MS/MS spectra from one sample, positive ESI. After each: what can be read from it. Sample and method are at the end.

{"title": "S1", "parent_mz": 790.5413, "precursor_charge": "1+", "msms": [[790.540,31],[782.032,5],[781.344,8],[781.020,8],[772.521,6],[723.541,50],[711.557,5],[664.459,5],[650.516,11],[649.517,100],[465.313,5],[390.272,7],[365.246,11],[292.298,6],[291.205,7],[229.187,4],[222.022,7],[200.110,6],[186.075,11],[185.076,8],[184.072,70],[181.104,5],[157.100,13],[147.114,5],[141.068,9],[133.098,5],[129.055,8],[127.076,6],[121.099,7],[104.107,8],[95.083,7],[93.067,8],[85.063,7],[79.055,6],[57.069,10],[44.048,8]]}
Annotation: By mass alone: 104.107 C5H14NO+, 79.055 C6H7+, 57.069 C4H9+. No formula scored well. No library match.

{"title": "S2", "parent_mz": 842.5911, "precursor_charge": "1+", "msms": [[842.589,100,"C46H85NO10P+ (precursor)"],[824.577,7,"C46H83NO9P+ (loss of H2O)"],[808.575,2],[797.479,8],[796.483,20],[662.430,7],[514.260,3],[306.978,2],[249.163,2],[185.077,4],[184.072,75,"C5H15NO4P+"],[86.095,6,"C5H12N+"]]}
Annotation: Ion C46H85NO10P+, likely [M+H]+ of C46H84NO10P; structure open. Likely class: Glycerophospholipids. Estimated probability 0.70.

{"title": "S3", "parent_mz": 712.5377, "precursor_charge": "1+", "msms": [[712.540,100,"C39H75N3O6P+ (precursor)"],[684.011,3],[654.473,3],[653.467,49],[652.465,5],[530.475,2],[529.477,15],[528.475,4,"C35H62NO2+"],[517.418,2],[184.073,92,"C5H15NO4P+"],[146.982,3],[124.999,4,"C2H6O4P+"],[104.107,3],[90.977,2],[87.099,2],[86.097,7,"C5H12N+"],[81.070,2]]}
Annotation: Ion formula probably C39H75N3O6P+. Estimated probability 0.51.

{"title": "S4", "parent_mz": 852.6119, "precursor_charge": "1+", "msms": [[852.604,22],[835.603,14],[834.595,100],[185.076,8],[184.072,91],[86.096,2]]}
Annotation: Ion formula probably C48H87NO9P+.

{"title": "S5", "parent_mz": 856.5836, "precursor_charge": "1+", "msms": [[856.582,100,"C50H83NO8P+ (precursor)"],[848.572,1],[847.047,2],[845.616,1],[841.163,1],[838.625,1],[838.603,2],[831.368,1],[826.582,1],[820.615,2],[820.530,1],[810.605,1],[809.588,2],[798.506,3,"C46H73NO8P+ (loss of C4H10)"],[797.568,3,"C48H80NO6P+•"],[797.508,22,"C47H74O8P+ (loss of C3H9N)"],[718.099,2],[711.473,2,"C43H68O6P+"],[675.956,1],[674.510,2,"C37H73NO7P+"],[673.514,5,"C38H74O7P+"],[643.580,1],[585.237,3],[542.327,4],[524.301,1],[523.266,1],[522.257,1],[514.246,1],[347.249,2],[322.174,1],[193.118,4],[184.074,8],[155.103,3],[86.096,3,"C5H12N+"],[71.071,2],[64.967,3]]}
Annotation: A weak lead: PC 42:9, C50H82NO8P, [M+H]+. Estimated probability 0.58.

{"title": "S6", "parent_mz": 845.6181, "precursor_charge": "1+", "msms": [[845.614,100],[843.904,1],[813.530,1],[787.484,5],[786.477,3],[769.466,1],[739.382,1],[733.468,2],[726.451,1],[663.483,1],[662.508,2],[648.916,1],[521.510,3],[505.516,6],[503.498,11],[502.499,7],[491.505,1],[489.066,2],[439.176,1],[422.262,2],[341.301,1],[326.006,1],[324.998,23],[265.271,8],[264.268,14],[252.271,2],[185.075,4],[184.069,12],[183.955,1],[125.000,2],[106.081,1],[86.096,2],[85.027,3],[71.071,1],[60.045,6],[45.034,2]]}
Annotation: By mass alone: 86.096 C5H12N+, 60.045 C2H6NO+. No formula scored well. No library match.

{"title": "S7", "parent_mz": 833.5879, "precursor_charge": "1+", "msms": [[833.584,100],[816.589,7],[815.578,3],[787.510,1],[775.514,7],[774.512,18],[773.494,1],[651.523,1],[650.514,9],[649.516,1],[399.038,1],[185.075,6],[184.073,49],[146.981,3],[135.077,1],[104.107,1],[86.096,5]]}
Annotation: Losses from the precursor: C3H9N to 774.512. By mass alone: 86.096 C5H12N+. No formula scored well. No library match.

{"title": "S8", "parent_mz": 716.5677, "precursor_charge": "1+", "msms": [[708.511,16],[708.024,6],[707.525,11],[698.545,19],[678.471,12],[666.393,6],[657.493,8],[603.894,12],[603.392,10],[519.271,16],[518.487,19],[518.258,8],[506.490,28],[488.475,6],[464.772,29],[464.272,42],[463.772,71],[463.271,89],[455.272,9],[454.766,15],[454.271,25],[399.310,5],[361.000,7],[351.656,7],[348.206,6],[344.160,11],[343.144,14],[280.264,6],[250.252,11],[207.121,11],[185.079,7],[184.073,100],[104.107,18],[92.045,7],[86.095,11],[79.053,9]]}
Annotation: By mass alone: 104.107 C5H14NO+. No formula scored well. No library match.

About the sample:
Organism or sample type: Homo sapiens
MS platform: 6545 Q-TOF LC/MS
Study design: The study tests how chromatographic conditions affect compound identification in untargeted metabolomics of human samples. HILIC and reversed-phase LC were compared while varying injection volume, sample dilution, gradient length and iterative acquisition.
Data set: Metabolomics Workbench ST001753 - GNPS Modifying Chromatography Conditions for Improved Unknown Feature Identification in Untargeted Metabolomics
